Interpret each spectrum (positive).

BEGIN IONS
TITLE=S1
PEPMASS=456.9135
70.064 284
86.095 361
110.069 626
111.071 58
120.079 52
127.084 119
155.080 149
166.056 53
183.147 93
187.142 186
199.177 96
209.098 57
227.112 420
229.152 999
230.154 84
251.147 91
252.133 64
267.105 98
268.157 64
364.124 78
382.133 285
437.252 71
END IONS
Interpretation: Low-mass fragments fit 86.095 C5H12N+, 70.064 C4H8N+. Possible markers: 86.095 (leucine or isoleucine immonium), 70.064 (proline immonium). tR 215 s.

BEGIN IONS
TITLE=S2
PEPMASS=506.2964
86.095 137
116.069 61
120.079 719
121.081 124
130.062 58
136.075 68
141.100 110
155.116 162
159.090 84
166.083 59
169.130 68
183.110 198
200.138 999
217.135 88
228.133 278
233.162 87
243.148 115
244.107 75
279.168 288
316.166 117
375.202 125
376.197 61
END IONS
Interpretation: Best ion formula, uncertain: C25H40N5O6+. tR 229 s.
Peak formulas, by exact mass: 86.095 C5H12N+ | 116.069 C5H10NO2+ | 136.075 C8H10NO+ | 141.100 C7H13N2O+ | 155.116 C8H15N2O+ | 159.090 C10H11N2+ | 183.110 C9H15N2O2+ | 200.138 C9H18N3O2+ | 228.133 C10H18N3O3+ | 233.162 C14H21N2O+ | 243.148 C15H19N2O+ | 244.107 C13H14N3O2+ | 279.168 C15H23N2O3+

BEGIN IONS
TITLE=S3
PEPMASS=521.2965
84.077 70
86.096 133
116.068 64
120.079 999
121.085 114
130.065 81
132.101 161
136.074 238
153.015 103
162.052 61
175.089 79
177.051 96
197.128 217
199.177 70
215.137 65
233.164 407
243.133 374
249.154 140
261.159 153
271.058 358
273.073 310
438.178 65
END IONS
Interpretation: Ion C26H41N4O7+, likely [M+H]+ of C26H40N4O7; structure open. This scan alone may not settle the call. tR 226 s.
Peak formulas, by exact mass: 86.096 C5H12N+ | 130.065 C9H8N+ | 132.101 C6H14NO2+ | 136.074 C8H10NO+ | 162.052 C9H8NO2+ | 197.128 C10H17N2O2+ | 199.177 C11H23N2O+ | 215.137 C10H19N2O3+ | 233.164 C14H21N2O+ | 243.133 C11H19N2O4+ | 249.154 C9H21N4O4+
Chance of each structure for C26H40N4O7 [M+H]+: CCC(C)C(N)C(=O)NC(C(=O)NC(CCC(=O)O)C(=O)NC(Cc1ccccc1)C(=O)O)C(C)CC (in silico) 0.09 | CCC(C)C(N)C(=O)NC(CC(C)C)C(=O)NC(CCC(=O)O)C(=O)NC(Cc1ccccc1)C(=O)O (in silico) 0.03 | CCC(C)C(NC(=O)C(N)CC(C)C)C(=O)NC(CCC(=O)O)C(=O)NC(Cc1ccccc1)C(=O)O (in silico) 0.03 | none of these 0.85

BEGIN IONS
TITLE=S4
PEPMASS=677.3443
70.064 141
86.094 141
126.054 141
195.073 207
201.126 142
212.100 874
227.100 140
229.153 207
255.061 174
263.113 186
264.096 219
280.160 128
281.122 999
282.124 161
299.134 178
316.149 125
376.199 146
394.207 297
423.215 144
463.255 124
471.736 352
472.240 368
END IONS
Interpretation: Low-mass fragments fit 86.094 C5H12N+, 70.064 C4H8N+. tR 201 s.

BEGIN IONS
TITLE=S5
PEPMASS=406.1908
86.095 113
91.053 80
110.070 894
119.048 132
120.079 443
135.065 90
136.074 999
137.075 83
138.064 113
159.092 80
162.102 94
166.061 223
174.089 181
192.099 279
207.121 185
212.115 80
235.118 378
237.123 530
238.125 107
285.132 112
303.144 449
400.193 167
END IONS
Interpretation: Low-mass fragments fit 86.095 C5H12N+. tR 213 s.

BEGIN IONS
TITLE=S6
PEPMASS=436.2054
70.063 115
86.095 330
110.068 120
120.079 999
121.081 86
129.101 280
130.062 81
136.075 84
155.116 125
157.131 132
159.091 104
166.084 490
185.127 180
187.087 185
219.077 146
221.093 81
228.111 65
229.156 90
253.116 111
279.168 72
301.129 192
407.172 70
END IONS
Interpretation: Low-mass fragments fit 86.095 C5H12N+, 70.063 C4H8N+. Possible markers: 86.095 (leucine or isoleucine immonium). tR 214 s.

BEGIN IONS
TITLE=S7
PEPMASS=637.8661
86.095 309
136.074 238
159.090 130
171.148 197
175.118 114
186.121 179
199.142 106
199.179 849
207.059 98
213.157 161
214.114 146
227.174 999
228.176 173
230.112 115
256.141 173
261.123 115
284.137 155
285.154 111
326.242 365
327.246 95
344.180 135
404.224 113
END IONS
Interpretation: Low-mass fragments fit 86.095 C5H12N+. Possible markers: 86.095 (leucine or isoleucine immonium). tR 232 s.

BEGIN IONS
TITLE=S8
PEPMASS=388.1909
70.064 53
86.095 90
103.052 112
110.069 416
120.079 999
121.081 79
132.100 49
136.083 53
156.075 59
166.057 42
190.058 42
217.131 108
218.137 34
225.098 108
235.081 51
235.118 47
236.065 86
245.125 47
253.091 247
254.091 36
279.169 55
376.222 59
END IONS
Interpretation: Low-mass fragments fit 86.095 C5H12N+, 70.064 C4H8N+. tR 209 s.

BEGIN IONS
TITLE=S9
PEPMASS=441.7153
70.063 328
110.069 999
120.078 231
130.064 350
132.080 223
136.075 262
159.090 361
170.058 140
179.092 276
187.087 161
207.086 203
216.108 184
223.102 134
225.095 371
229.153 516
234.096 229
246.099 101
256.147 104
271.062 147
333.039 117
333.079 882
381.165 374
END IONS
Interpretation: Low-mass fragments fit 132.080 C9H10N+, 70.063 C4H8N+. Possible markers: 70.063 (proline immonium). tR 224 s.

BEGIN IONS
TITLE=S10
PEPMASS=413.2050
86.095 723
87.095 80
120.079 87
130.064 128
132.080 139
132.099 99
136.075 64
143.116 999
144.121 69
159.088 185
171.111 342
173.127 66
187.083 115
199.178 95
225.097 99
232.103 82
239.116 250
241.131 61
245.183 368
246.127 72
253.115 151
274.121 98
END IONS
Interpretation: Low-mass fragments fit 132.080 C9H10N+, 86.095 C5H12N+. Possible markers: 86.095 (leucine or isoleucine immonium). Formula candidates: C23H29N2O5+, score 0.21. tR 221 s.

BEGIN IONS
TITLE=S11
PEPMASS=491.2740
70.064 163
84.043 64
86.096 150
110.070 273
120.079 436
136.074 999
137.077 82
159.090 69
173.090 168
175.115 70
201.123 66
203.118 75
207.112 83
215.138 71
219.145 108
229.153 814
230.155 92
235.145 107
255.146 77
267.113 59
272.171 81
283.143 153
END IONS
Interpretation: Low-mass fragments fit 86.096 C5H12N+, 70.064 C4H8N+. Possible markers: 86.096 (leucine or isoleucine immonium), 70.064 (proline immonium). tR 193 s.

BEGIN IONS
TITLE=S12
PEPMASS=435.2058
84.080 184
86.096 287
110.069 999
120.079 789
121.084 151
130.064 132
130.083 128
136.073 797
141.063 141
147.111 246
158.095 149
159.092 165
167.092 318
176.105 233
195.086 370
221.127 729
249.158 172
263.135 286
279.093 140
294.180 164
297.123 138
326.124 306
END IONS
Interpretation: Low-mass fragments fit 86.096 C5H12N+, 84.080 C5H10N+. Possible markers: 86.096 (leucine or isoleucine immonium), 84.080 (lysine or pipecolate immonium). tR 206 s.

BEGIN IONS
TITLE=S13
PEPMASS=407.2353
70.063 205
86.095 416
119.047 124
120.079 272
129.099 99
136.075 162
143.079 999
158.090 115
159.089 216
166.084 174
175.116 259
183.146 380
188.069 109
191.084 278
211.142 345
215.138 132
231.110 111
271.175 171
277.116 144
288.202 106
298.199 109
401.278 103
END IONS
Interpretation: Low-mass fragments fit 86.095 C5H12N+, 70.063 C4H8N+. Possible markers: 86.095 (leucine or isoleucine immonium), 70.063 (proline immonium). tR 194 s.

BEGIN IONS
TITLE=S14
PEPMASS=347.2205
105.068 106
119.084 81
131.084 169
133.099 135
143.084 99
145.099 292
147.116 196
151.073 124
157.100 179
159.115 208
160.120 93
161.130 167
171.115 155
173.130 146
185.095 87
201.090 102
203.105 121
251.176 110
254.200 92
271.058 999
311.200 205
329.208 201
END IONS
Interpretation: The ion is C21H31O4+. Class: Steroids and steroid derivatives. tR 222 s.
Peak formulas, by exact mass: 105.068 C8H9+ | 119.084 C9H11+ | 131.084 C10H11+ | 133.099 C10H13+ | 143.084 C11H11+ | 145.099 C11H13+ | 147.116 C11H15+ | 151.073 C9H11O2+ (loss of C12H20O2) | 157.100 C12H13+ (loss of C9H18O4) | 159.115 C12H15+ (loss of C9H16O4) | 161.130 C12H17+ (loss of C9H14O4) | 171.115 C13H15+ (loss of C8H16O4) | 173.130 C13H17+ (loss of C8H14O4) | 185.095 C13H13O+ (loss of C8H18O3) | 201.090 C13H13O2+ (loss of C8H18O2) | 203.105 C13H15O2+ (loss of C8H16O2) | 251.176 C19H23+ (loss of C2H8O4) | 311.200 C21H27O2+ (loss of 2 H2O) | 329.208 C21H29O3+ (loss of H2O)
Chance of each structure for C21H30O4 [M+H]+: CC12CCC(O)CC1=CCC1C2CCC2(C)C1CC1OC12C(=O)CO 0.21 | CC1OC(=O)C23CCC4C(CC=C5CC(O)CCC54C)C2(O)CCC13 0.06 | none of these 0.73

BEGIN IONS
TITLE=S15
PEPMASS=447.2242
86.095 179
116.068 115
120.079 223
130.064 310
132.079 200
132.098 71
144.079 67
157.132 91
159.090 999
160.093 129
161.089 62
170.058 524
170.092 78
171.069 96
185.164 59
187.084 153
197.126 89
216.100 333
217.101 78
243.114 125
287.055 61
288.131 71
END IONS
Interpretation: Ion C22H31N4O6+, likely [M+H]+ of C22H30N4O6; structure open. tR 210 s.
Peak formulas, by exact mass: 86.095 C5H12N+ | 130.064 C9H8N+ | 132.079 C9H10N+ | 144.079 C10H10N+ | 157.132 C8H17N2O+ | 159.090 C10H11N2+ | 161.089 C6H13N2O3+ | 170.058 C11H8NO+ | 185.164 C10H21N2O+ | 187.084 C11H11N2O+ | 197.126 C10H17N2O2+ | 216.100 C13H14NO2+ | 243.114 C19H15+ | 287.055 C15H11O6+ (loss of C7H20N4) | 288.131 C15H18N3O3+ (loss of C7H13NO3)
Chance of each structure for C22H30N4O6 [M+H]+: CC(C)CC(NC(=O)C(CCC(=O)O)NC(=O)C(N)Cc1c[nH]c2ccccc12)C(=O)O 0.13 | CCC(C)C(NC(=O)C(CCC(=O)O)NC(=O)C(N)Cc1c[nH]c2ccccc12)C(=O)O 0.07 | none of these 0.80

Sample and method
Source: Mus musculus
Instrument: maXis
Method: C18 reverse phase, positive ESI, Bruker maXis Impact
Extract: 50% methanol
Material: feces
Time: day 15
Treatment: Salmonella infection
Health: unhealthy (Salmonella infected)
Sex: male
Dataset: SEED - Mouse Fecal Samples
Tags: mouse, fecal, CMI, SEED
